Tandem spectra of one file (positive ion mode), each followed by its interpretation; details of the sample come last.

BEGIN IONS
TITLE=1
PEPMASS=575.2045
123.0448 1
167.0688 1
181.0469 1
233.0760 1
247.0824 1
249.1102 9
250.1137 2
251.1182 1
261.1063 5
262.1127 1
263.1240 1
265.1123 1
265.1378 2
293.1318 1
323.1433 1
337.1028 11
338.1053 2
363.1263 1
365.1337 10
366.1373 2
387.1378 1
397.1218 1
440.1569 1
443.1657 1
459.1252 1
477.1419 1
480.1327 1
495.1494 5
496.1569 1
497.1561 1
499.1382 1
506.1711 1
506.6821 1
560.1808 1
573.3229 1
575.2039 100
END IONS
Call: [M+Na]+ of C27H36O12; probably Lyoniside, COc1cc(C2c3c(cc(OC)c(O)c3OC)CC(CO)C2COC2OCC(O)C(O)C2O)cc(OC)c1O or a near isomer. Retention 3.2 min.
Candidates for C27H36O12 [M+Na]+, with the chance of each: Lyoniside, COc1cc(C2c3c(cc(OC)c(O)c3OC)CC(CO)C2COC2OCC(O)C(O)C2O)cc(OC)c1O, p=0.42 | not listed, p=0.58
Assigned peaks: 123.0448 = C7H7O2+ | 181.0469 = C7H10NaO4+ | 233.0760 = C11H14NaO4+ | 247.0824 = C10H15O7+ | 263.1240 = C13H20NaO4+ | 337.1028 = C18H18NaO5+ | 365.1337 = C20H22NaO5+ | 387.1378 = C19H24NaO7+ loss of C8H12O5 | 397.1218 = C20H22NaO7+ loss of C7H14O5 | 443.1657 = C22H28NaO8+ loss of C5H8O4 | 459.1252 = C21H24NaO10+ loss of C6H12O2 | 575.2039 = precursor

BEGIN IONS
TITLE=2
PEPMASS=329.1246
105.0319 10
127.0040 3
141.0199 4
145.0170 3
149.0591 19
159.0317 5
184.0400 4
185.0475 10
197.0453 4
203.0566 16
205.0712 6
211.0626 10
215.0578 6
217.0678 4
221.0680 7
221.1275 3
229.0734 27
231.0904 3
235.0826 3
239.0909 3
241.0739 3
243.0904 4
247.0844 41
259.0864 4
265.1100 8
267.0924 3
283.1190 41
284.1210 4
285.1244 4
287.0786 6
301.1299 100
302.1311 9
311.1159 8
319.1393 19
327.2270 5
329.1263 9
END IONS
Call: Reads as metal adduct ion. Retention 3.3 min.

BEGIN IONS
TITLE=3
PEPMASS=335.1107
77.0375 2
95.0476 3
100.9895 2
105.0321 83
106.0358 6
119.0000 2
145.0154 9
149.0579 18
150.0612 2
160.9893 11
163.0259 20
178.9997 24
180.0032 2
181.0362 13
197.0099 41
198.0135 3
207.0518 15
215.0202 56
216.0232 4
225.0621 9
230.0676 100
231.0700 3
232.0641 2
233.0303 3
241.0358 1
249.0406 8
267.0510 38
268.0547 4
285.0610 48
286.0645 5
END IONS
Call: Reads as metal adduct ion. Retention 3.7 min.

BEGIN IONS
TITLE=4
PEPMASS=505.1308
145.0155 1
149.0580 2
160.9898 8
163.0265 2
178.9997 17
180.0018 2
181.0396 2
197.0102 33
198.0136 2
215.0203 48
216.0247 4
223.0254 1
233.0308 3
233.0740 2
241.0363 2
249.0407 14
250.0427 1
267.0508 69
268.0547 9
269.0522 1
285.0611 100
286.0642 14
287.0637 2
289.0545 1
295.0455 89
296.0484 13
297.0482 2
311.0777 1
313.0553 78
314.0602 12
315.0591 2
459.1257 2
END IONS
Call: Candidate ion formulas, none certain: C19H25N2O14+ 0.41. Retention 3.7 min.

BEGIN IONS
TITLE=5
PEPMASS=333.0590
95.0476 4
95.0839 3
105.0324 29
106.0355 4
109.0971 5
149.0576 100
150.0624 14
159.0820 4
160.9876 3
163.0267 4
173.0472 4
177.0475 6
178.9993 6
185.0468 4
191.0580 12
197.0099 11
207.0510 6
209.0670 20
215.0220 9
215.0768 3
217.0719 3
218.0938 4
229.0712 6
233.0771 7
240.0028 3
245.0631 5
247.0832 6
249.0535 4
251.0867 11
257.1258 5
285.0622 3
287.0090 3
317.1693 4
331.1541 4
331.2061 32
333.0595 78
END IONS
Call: Tentatively Sulfadimethoxine, COc1cc(NS(=O)(=O)c2ccc(N)cc2)nc(OC)n1 or a related isomer (C12H14N4O4S, [M+Na]+). This scan alone may not settle the call. Retention 3.8 min.
Candidates for C12H14N4O4S [M+Na]+, with the chance of each: Sulfadimethoxine, COc1cc(NS(=O)(=O)c2ccc(N)cc2)nc(OC)n1, p=0.23 | not listed, p=0.77
Assigned peaks: 178.9993 = C4H4N4NaOS+ loss of C8H10O3 | 197.0099 = C4H6N4NaO2S+ loss of C8H8O2 | 245.0631 = C9H10N4NaO3+ loss of C3H4OS | 333.0595 = precursor

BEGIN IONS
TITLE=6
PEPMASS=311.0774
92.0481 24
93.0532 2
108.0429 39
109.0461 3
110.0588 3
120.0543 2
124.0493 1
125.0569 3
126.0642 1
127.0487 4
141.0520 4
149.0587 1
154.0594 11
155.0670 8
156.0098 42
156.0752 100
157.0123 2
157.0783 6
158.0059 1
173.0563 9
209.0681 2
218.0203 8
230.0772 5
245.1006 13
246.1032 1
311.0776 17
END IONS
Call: [M+H]+ of C12H14N4O4S, probably Sulfadimethoxine, COc1cc(NS(=O)(=O)c2ccc(N)cc2)nc(OC)n1. Retention 3.8 min.
Candidates for C12H14N4O4S [M+H]+, with the chance of each: Sulfadimethoxine, COc1cc(NS(=O)(=O)c2ccc(N)cc2)nc(OC)n1, p=0.79 | sulphamoprine, COc1cc(OC)nc(NS(=O)(=O)c2ccc(N)cc2)n1, p=0.09 | Sulfadoxine, COc1ncnc(NS(=O)(=O)c2ccc(N)cc2)c1OC, p=0.05 | not listed, p=0.07
Assigned peaks: 92.0481 = C6H6N+ from *c1ccc(N)cc1 | 127.0487 = C5H7N2O2+ loss of C7H8N2O2S | 154.0594 = C6H8N3O2+ from *Nc1cc(OC)nc(OC)n1 | 156.0752 = C6H10N3O2+ from *Nc1cc(OC)nc(OC)n1 | 173.0563 = C6H9N2O4+ loss of C6H6N2S | 311.0776 = precursor

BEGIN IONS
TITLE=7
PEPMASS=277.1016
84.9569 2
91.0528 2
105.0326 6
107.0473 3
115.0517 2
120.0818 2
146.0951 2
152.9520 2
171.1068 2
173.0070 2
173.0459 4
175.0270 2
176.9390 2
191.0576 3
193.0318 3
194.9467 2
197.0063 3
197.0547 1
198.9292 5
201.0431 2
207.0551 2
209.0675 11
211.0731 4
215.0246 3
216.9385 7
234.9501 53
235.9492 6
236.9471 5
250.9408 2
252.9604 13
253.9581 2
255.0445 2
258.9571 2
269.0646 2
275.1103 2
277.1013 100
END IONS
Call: Reads as inorganic or metal-containing ion. This scan alone may not settle the call. Retention 3.9 min.

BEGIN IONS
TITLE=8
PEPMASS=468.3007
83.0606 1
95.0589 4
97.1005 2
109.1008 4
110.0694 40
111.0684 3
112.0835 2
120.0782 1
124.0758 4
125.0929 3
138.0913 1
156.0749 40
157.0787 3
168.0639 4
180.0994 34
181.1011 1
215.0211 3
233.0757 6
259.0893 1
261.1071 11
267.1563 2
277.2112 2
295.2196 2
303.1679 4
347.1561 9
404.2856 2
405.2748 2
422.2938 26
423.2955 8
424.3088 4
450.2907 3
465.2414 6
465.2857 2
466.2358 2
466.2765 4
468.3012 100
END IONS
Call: Precursor loses CO2 to 424.3088, CH2O2 to 422.2938. Retention 4.0 min.

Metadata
Sample origin: Homo sapiens
MS platform: impact
Study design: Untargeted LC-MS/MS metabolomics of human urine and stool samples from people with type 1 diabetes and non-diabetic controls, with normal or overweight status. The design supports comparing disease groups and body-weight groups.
Sample: method: C18 RP-UHPLC, positive mode, Bruker Maxis Impact; material: Urine
Project: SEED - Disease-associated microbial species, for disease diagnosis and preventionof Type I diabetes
